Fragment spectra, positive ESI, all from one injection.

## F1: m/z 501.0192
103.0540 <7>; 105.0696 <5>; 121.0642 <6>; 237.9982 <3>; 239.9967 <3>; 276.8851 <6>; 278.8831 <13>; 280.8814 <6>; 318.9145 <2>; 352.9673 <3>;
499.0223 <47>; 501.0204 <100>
Small ions: 105.0696 C8H9+, 103.0540 C8H7+. No formula scored well. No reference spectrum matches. RT 365 s.

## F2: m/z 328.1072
300.1125 <15> [C19H14N3O+ (loss of CO)]; 301.1153 <4>; 328.1078 <100> [C20H14N3O2+ precursor]
Ion formula probably C20H14N3O2+. Confidence 0.78. RT 366 s.
Structure candidates for C20H13N3O2 [M+H]+, most likely first: Bisindolylmaleimide, O=C1N=C(O)C(c2c[nH]c3ccccc23)=C1c1c[nH]c2ccccc12 0.16; none of these 0.84

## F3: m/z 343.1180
130.0649 <1> [C9H8N+]; 131.0487 <2> [C9H7O+]; 157.0756 <2> [C10H9N2+ (loss of C10H6N2O2)]; 158.0595 <5> [C10H8NO+ (loss of C10H7N3O)]; 183.0558 <2> [C11H7N2O+ (loss of C9H8N2O)]; 185.0707 <2> [C11H9N2O+ (loss of C9H6N2O)]; 210.0662 <1> [C12H8N3O+ (loss of C8H7NO)]; 212.0815 <1> [C12H10N3O+ (loss of C8H5NO)]; 282.1234 <4>; 315.1236 <5> [C19H15N4O+ (loss of CO)];
316.1082 <4> [C19H14N3O2+ (loss of HCN)]; 326.1158 <1>; 341.1713 <11>; 343.1184 <100> [C20H15N4O2+ precursor]
Ion formula probably C20H15N4O2+. Likely class: Indoles and derivatives. Confidence 0.78. RT 376 s.

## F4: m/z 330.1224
183.0547 <80> [C11H7N2O+ (loss of C9H9NO)]; 184.0580 <9>; 201.0654 <35> [C11H9N2O2+ (loss of C9H7N)]; 202.0683 <4>; 211.0493 <4> [C12H7N2O2+ (loss of C8H9N)]; 229.0602 <4>; 287.1050 <12>; 298.0969 <9> [C19H12N3O+ (loss of CH4O)]; 314.0922 <10> [C19H12N3O2+ (loss of CH4)]; 315.0998 <67>;
316.1035 <17>; 328.1077 <61>; 330.1234 <100> [C20H16N3O2+ precursor]
C20H16N3O2+; most likely C20H15N3O2 as [M+H]+. No structure assigned. Confidence 0.81. RT 381 s.

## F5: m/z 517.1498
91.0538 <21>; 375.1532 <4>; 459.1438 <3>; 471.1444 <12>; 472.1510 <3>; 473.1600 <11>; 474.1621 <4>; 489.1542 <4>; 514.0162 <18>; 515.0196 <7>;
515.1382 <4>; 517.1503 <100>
Losses from the precursor: CO to 489.1542, CO2 to 473.1600, CH2O2 to 471.1444. Small ions: 91.0538 C7H7+. Commonly read as 91.0538 (benzyl or tropylium), though other structures fit. No formula scored well. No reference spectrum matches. RT 381 s.

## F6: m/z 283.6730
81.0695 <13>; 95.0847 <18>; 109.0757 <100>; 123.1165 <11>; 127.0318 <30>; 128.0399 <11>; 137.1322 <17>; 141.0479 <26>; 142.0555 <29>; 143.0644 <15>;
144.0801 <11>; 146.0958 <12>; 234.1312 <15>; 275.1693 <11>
Small ions: 81.0695 C6H9+. No formula scored well. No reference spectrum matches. RT 385 s.

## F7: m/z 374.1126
286.0959 <5> [C18H12N3O+ (loss of C3H4O3)]; 287.0818 <8> [C18H11N2O2+ (loss of C3H5NO2)]; 297.0900 <7>; 300.1133 <12> [C19H14N3O+ (loss of C2H2O3)]; 313.0842 <8>; 314.0919 <34> [C19H12N3O2+ (loss of C2H4O2)]; 315.0937 <9>; 328.1074 <14> [C20H14N3O2+ (loss of CH2O2)]; 331.0948 <15>; 342.0870 <51> [C20H12N3O3+ (loss of CH4O)];
342.1203 <7>; 343.0901 <12>; 374.1134 <100> [C21H16N3O4+ precursor]
Ion formula probably C21H16N3O4+. Confidence 0.51. RT 388 s.

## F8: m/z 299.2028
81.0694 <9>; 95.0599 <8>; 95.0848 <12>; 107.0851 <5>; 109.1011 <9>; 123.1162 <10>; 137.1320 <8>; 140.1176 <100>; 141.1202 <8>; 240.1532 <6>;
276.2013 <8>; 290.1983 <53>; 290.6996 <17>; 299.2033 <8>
Small ions: 137.1320 C10H17+, 109.1011 C8H13+, 95.0599 C5H7N2+, 81.0694 C6H9+. No formula scored well. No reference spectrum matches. RT 403 s.

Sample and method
Source: Hyrtios (sponge)
Study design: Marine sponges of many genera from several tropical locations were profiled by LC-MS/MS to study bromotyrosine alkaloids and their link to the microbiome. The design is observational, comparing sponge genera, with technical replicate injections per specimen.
Sample: material: frozen sponge tissue; setting: Solomon Islands; extract: dichloromethane-methanol (1:1); method: C18 reversed phase, positive ESI, Bruker ImpactII Qq-TOF
Project: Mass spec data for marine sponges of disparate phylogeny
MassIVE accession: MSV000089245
